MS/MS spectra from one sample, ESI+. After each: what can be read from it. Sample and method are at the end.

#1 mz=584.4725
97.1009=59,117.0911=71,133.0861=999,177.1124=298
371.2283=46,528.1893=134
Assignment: Ion C30H66NO9+, likely [M+NH4]+ of C30H62O9; structure open. Confidence 0.79. Eluted at 23.1 min.
Ranked candidates for C30H62O9 [M+NH4]+: CCCCCCCCCCCCCCOCCOCCOCCOCCOCCOCCOCCOCCO: 0.50 | something else: 0.50
Fragment ions: 371.2283 C16H35O9+ | 177.1124 C8H17O4+ | 133.0861 C6H13O3+ | 117.0911 C6H13O2+ | 97.1009 C7H13+

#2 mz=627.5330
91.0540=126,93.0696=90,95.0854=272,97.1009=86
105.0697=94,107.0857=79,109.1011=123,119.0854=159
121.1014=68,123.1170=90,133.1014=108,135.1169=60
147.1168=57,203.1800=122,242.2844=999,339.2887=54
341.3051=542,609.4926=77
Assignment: The ion is C41H71O4+. Confidence 0.96. Eluted at 25.4 min.
Fragment ions: 341.3051 C21H41O3+ | 339.2887 C21H39O3+ | 203.1800 C15H23+ | 147.1168 C11H15+ | 135.1169 C10H15+ | 133.1014 C10H13+ | 123.1170 C9H15+ | 121.1014 C9H13+ | 119.0854 C9H11+ | 109.1011 C8H13+ | 107.0857 C8H11+ | 105.0697 C8H9+ | 97.1009 C7H13+ | 95.0854 C7H11+ | 93.0696 C7H9+ | 91.0540 C7H7+

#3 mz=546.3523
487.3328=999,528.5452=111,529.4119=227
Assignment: The ion is C26H54NNaO7P+. A better scan would help confirm this. Some main peaks are unassigned, so the spectrum may be mixed. Eluted at 23.5 min.

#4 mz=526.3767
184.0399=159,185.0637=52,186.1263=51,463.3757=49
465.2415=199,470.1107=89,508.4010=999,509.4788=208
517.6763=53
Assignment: Ion formula probably C26H55NO7P+. The selected precursor is its M+2 isotope peak. Eluted at 24.0 min.

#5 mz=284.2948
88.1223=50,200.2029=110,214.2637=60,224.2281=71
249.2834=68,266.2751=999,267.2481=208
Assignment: Ion formula probably C18H38NO+. Some main peaks are unassigned, so the spectrum may be mixed. Eluted at 26.6 min.

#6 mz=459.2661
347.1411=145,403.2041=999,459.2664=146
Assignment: Ion formula probably C27H40O4P+. Confidence 0.54. Eluted at 25.1 min.
Fragment ions: 459.2664 precursor | 403.2041 C23H32O4P+ (C4H8 lost) | 347.1411 C19H24O4P+

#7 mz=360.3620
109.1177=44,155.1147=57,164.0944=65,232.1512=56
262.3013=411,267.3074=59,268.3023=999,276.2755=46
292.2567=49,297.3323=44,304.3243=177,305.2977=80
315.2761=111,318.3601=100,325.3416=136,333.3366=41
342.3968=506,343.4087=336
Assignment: Ion formula probably C25H46N+. Eluted at 24.7 min.

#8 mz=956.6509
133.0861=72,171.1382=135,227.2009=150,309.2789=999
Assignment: Small ions: 171.1382 C10H19O2+, 133.0861 C6H13O3+. Eluted at 23.1 min.

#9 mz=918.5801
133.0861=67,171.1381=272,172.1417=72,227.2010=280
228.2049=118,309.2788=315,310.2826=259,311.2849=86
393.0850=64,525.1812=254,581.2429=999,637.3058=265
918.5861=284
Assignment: Small ions: 171.1381 C10H19O2+, 133.0861 C6H13O3+. Eluted at 23.7 min.

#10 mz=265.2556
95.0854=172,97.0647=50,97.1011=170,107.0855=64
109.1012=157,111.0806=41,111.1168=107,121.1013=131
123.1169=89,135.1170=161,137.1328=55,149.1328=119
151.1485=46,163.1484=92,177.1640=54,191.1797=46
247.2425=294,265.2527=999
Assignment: Unassigned. Eluted at 27.0 min.

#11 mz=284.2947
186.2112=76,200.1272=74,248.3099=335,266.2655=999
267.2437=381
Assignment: Ion formula probably C18H38NO+. Some main peaks are unassigned, so the spectrum may be mixed. Eluted at 25.6 min.

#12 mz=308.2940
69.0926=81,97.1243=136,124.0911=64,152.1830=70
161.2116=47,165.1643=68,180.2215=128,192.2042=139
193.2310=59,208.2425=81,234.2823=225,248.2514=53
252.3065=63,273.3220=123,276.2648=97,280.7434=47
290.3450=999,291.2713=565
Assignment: The ion is C20H38NO+. A better scan would help confirm this. Some main peaks are unassigned, so the spectrum may be mixed. Eluted at 24.9 min.

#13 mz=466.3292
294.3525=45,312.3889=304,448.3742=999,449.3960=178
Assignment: The ion is C23H49NO6P+. A better scan would help confirm this. Some main peaks are unassigned, so the spectrum may be mixed. Eluted at 26.1 min.

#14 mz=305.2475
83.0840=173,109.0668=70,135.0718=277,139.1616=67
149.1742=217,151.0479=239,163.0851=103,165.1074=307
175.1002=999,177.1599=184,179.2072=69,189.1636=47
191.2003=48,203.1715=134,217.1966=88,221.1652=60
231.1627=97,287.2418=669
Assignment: Ion formula probably C20H33O2+. Some main peaks are unassigned, so the spectrum may be mixed. Eluted at 24.4 min.

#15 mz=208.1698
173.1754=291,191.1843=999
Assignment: The ion is C13H22NO+. A better scan would help confirm this. Some main peaks are unassigned, so the spectrum may be mixed. Eluted at 26.8 min.

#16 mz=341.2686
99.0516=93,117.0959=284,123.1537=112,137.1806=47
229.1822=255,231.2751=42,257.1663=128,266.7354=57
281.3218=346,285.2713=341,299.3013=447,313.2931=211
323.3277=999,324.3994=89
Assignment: Ion formula probably C20H37O4+. This ion alone may not settle the call. Some main peaks are unassigned, so the spectrum may be mixed. Eluted at 26.7 min.

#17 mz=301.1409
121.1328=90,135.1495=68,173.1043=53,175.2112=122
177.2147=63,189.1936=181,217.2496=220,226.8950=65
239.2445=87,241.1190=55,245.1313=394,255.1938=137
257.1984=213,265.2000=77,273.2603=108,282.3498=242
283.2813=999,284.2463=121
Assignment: The ion is C16H22NaO4+. This ion alone may not settle the call. Some main peaks are unassigned, so the spectrum may be mixed. Eluted at 24.3 min.

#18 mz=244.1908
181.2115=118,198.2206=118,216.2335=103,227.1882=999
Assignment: Ion formula probably C13H26NO3+. Confidence 0.68. Eluted at 26.3 min.

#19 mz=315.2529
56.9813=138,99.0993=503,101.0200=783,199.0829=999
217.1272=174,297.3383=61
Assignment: Ion formula probably C18H35O4+. A better scan would help confirm this. Some main peaks are unassigned, so the spectrum may be mixed. Eluted at 26.0 min.

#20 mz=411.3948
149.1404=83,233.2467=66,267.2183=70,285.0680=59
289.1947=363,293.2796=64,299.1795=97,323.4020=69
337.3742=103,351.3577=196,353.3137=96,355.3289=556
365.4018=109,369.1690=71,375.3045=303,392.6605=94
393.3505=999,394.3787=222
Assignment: Ion formula probably C25H51N2O2+. This ion alone may not settle the call. Some main peaks are unassigned, so the spectrum may be mixed. Eluted at 24.4 min.

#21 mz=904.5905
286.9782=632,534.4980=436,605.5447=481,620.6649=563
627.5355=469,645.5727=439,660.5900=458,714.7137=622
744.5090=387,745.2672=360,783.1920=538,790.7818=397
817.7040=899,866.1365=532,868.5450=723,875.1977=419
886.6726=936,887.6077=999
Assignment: Ion formula probably C47H87NO13P+. Eluted at 25.2 min.

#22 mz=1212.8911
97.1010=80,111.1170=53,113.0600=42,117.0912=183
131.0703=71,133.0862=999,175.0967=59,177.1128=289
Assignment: Small ions: 133.0862 C6H13O3+, 131.0703 C6H11O3+, 117.0912 C6H13O2+, 111.1170 C8H15+, 97.1010 C7H13+. Possible markers: 133.0862 (polyethylene glycol unit). Eluted at 27.0 min.

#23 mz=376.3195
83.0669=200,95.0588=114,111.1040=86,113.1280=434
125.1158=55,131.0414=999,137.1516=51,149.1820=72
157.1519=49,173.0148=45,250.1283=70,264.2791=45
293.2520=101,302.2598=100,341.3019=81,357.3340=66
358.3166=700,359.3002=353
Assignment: Ion formula probably C24H42NO2+. A better scan would help confirm this. Some main peaks are unassigned, so the spectrum may be mixed. Eluted at 24.6 min.

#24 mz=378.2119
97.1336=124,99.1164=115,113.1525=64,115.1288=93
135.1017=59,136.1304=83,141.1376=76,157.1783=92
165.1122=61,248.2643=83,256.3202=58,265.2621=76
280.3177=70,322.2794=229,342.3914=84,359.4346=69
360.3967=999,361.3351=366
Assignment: Small ions: 135.1017 C6H15O3+, 99.1164 C7H15+. Eluted at 24.5 min.

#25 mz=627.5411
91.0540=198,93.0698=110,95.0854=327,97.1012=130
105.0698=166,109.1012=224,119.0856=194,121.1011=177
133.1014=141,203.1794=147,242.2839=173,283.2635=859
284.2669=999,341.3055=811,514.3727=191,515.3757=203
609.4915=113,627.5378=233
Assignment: Small ions: 133.1014 C10H13+, 121.1011 C9H13+, 119.0856 C9H11+, 109.1012 C8H13+, 105.0698 C8H9+, 97.1012 C7H13+, 95.0854 C7H11+, 93.0698 C7H9+, 91.0540 C7H7+. Possible markers: 91.0540 (benzyl or tropylium). Eluted at 24.2 min.

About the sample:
Organism or sample type: Homo sapiens
Acquired on: LTQ Orbitrap Velos
Study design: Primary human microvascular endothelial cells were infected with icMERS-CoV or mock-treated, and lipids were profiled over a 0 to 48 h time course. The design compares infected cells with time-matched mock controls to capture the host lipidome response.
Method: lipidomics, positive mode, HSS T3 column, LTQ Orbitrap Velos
Time: 0 h
Material: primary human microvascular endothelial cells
Treatment: mock infection
Extract: MPLEx chloroform phase (lipids)
Project: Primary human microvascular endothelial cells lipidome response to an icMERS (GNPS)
